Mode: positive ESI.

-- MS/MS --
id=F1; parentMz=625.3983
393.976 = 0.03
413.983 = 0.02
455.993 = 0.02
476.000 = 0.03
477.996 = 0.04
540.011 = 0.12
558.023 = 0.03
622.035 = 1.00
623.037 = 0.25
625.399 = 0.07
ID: Tentative composition C34H57O10+. This spectrum alone may not be enough to confirm it. Some main peaks are unassigned, so the spectrum may be mixed. Eluted at 515 s.

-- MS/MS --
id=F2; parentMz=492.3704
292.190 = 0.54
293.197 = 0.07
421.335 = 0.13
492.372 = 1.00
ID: C27H51NNaO5+; most likely C27H51NO5 as [M+Na]+. No structure assigned. Likely class: Carboxylic acids and derivatives. Estimated probability 0.79. Eluted at 512 s.
Peak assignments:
  492.372 = precursor
  292.190 = C15H27NNaO3+

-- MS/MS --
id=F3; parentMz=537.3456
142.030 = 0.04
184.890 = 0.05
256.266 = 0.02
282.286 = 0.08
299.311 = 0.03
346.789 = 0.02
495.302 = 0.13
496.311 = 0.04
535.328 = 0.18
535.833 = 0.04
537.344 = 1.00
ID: Tentative composition C28H50NaO8+. Another ion of the same compound would help confirm this. Eluted at 544 s.

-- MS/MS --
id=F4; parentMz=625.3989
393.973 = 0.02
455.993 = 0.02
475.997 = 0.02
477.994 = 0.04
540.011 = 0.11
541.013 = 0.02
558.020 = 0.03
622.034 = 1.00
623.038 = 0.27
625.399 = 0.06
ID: Tentative composition C34H57O10+. This spectrum alone may not be enough to confirm it. Some main peaks are unassigned, so the spectrum may be mixed. Eluted at 497 s.

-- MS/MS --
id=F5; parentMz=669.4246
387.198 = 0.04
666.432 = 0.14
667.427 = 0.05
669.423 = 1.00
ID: Tentative composition C34H62NaO11+. Another ion of the same compound would help confirm this. Eluted at 473 s.

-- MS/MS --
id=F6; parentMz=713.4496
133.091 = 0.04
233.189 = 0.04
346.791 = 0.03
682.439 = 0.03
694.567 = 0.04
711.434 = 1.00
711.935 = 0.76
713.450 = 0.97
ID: Tentative composition C36H66NaO12+. Another ion of the same compound would help confirm this. Eluted at 527 s.

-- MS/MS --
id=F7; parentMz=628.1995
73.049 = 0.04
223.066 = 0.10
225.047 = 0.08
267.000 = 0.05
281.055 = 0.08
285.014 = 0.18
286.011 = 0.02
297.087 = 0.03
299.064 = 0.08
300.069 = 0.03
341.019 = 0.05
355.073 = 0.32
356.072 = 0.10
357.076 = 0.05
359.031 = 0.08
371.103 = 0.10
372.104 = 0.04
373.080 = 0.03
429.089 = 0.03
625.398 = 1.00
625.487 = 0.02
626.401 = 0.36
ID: Likely siloxane background ion. A better scan would help confirm this. Estimated probability 0.93. Eluted at 532 s.

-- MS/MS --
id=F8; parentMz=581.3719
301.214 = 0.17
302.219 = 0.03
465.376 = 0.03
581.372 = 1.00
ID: C30H54NaO9+; most likely C30H54O9 as [M+Na]+. No structure assigned. Another ion of the same compound would help confirm this. Estimated probability 0.72. Eluted at 492 s.
Peak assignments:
  581.372 = precursor
  301.214 = C18H30NaO2+

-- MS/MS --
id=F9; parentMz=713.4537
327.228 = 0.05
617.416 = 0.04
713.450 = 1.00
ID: Tentative composition C36H66NaO12+. Another ion of the same compound would help confirm this. Eluted at 503 s.

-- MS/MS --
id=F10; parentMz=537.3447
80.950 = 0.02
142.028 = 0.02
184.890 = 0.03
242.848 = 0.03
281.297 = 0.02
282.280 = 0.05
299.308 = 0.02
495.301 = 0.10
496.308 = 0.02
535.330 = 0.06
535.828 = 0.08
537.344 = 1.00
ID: Tentative composition C28H50NaO8+. Another ion of the same compound would help confirm this. Eluted at 545 s.

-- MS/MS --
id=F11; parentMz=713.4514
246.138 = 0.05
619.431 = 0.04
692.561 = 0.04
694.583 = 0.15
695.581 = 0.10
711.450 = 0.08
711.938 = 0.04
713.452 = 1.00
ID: Tentative composition C36H66NaO12+. Another ion of the same compound would help confirm this. Eluted at 519 s.

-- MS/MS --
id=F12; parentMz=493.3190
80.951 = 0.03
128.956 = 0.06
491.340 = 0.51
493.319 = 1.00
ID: Tentative composition C26H46NaO7+. Another ion of the same compound would help confirm this. Eluted at 456 s.

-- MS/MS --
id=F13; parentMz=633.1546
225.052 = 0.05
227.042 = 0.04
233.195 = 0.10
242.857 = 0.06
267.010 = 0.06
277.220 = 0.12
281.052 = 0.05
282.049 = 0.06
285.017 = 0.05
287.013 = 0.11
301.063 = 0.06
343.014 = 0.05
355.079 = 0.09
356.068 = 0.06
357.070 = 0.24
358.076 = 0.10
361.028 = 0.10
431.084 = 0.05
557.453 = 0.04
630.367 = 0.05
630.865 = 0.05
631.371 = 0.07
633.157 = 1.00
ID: Likely siloxane background ion. A better scan would help confirm this. Estimated probability 0.93. Eluted at 531 s.

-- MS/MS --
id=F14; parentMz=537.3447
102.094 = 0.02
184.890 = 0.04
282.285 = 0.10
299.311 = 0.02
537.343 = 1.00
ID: Ion formula C28H50NaO8+; adduct and structure open. Another ion of the same compound would help confirm this. Eluted at 532 s.

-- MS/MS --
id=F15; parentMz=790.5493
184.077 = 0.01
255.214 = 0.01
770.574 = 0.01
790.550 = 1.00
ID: Tentative composition C45H77NO8P+. A better scan would help confirm this. Estimated probability 0.61. Eluted at 546 s.
Peak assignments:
  790.550 = precursor
  255.214 = C19H27+
  184.077 = C12H10NO+
Structure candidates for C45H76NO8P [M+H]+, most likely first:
  0.09 CCC=CCC=CCC=CCC=CCCCCC(=O)OCC(O)COP(=O)(O)OCCNC(=O)CCCCCCCCC=CCC=CCC=CCCCCC
  0.91 other

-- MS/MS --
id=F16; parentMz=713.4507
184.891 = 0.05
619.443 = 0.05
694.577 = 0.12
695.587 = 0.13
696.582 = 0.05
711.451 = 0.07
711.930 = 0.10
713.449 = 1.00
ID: Tentative composition C36H66NaO12+. Another ion of the same compound would help confirm this. Eluted at 514 s.

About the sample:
Species: Homo sapiens
Mass spectrometer: maXis
Preparation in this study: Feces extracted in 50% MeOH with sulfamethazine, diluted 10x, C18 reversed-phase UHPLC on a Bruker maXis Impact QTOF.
Sample metadata: material: feces; extract: 50% methanol; clinical group: HIV infection with opioid and methamphetamine addiction; method: C18 RP-UHPLC, Bruker maXis Impact; treatment: with buffer
Project: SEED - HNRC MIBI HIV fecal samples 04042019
